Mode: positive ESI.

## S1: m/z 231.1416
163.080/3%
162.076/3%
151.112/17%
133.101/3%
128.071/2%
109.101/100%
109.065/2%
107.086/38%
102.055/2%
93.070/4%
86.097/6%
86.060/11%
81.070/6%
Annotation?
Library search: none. Formula: undetermined. Fragments with one fitting formula: 109.101 C8H13+, 81.070 C6H9+. RT = 1.5 min

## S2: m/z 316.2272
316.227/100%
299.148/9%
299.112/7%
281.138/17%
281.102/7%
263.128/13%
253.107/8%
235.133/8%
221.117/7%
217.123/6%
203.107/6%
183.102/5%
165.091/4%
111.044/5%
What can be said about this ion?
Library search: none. Formula: undetermined. Fragments with one fitting formula: 165.091 C10H13O2+, 111.044 C6H7O2+. RT = 5.1 min

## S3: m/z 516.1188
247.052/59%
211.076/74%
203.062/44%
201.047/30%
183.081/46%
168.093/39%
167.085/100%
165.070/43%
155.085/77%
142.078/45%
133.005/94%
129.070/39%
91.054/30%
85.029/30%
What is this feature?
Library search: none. Ranked ion formulas (unconfirmed): C21H28NO10P2+, score 0.16. Fragments with one fitting formula: 155.085 C12H11+, 129.070 C10H9+, 91.054 C7H7+, 85.029 C4H5O2+. Commonly read as 91.054 (benzyl or tropylium), though other structures fit. RT = 7.9 min

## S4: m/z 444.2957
426.321/39%
409.258/5% <C23H37O6+ (loss of H2O + NH3)>
236.149/100% <C10H22NO5+>
144.102/12%
133.101/4%
121.101/5%
113.060/10% <C6H9O2+>
109.101/4% <C8H13+>
107.086/5% <C8H11+>
105.070/4% <C8H9+>
95.086/5% <C7H11+>
95.049/4%
93.070/4% <C7H9+>
81.070/6% <C6H9+>
Annotation?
Ion formula probably C23H42NO7+. RT = 9.4 min

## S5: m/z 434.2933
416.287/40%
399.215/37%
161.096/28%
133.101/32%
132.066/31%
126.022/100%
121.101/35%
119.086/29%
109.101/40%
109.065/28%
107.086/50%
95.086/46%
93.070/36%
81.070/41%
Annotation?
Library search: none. Ranked ion formulas (unconfirmed): C22H44NO5S+, score 0.46. Fragments with one fitting formula: 132.066 C5H10NO3+, 119.086 C9H11+, 109.101 C8H13+, 109.065 C7H9O+, 107.086 C8H11+, 95.086 C7H11+, 93.070 C7H9+, 81.070 C6H9+. RT = 9.6 min

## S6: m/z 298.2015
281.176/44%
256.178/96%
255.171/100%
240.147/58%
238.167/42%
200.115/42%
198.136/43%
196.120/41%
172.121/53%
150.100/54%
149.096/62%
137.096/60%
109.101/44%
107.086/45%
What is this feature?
Ion formula probably C16H28NO4+. RT = 9.7 min

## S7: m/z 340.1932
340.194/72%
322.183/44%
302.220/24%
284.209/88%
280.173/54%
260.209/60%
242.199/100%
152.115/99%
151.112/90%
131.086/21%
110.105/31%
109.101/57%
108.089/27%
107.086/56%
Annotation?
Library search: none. Formula: undetermined. Precursor loses H2O to 322.183, C2H4O2 to 280.173. Fragments with one fitting formula: 151.112 C10H15O+, 131.086 C10H11+, 109.101 C8H13+, 107.086 C8H11+. RT = 10.3 min

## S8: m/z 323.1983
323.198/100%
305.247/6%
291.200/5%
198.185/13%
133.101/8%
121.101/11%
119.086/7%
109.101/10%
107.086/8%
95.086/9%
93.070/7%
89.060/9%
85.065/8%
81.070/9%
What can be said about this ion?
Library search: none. Formula: undetermined. Fragments with one fitting formula: 119.086 C9H11+, 109.101 C8H13+, 107.086 C8H11+, 95.086 C7H11+, 93.070 C7H9+, 89.060 C4H9O2+, 85.065 C5H9O+, 81.070 C6H9+. Commonly read as 89.060 (polyethylene glycol unit), though other structures fit. RT = 10.4 min

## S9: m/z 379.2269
379.226/45% <precursor>
347.258/100%
229.122/26% <C15H17O2+ (loss of C10H14O)>
187.112/20% <C13H15O+ (loss of C12H16O2)>
151.112/22% <C10H15O+>
135.081/21% <C9H11O+>
133.101/29%
121.101/30%
119.086/23% <C9H11+>
109.101/29% <C8H13+>
107.086/65% <C8H11+>
95.086/23% <C7H11+>
93.070/25% <C7H9+>
81.070/26% <C6H9+>
Identity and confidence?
Ion formula probably C25H31O3+. RT = 10.8 min

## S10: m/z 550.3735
550.373/100% <precursor>
532.363/98% <C31H50NO6+ (loss of H2O)>
514.351/32%
326.197/22% <C17H28NO5+>
308.185/12% <C17H26NO4+>
154.086/15% <C8H12NO2+>
147.117/16% <C11H15+>
138.091/14% <C8H12NO+>
136.076/60% <C8H10NO+>
119.086/12% <C9H11+>
110.097/26% <C7H12N+>
109.101/12% <C8H13+>
95.086/22% <C7H11+>
81.070/13% <C6H9+>
Annotation?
Ion formula probably C31H52NO7+. RT = 10.9 min

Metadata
Source given for the study: Ocean Environmental Samples
Acquired on: Q Exactive
This injection: method: Q Exactive
Data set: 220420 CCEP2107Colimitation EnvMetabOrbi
Keywords: Ocean
Repository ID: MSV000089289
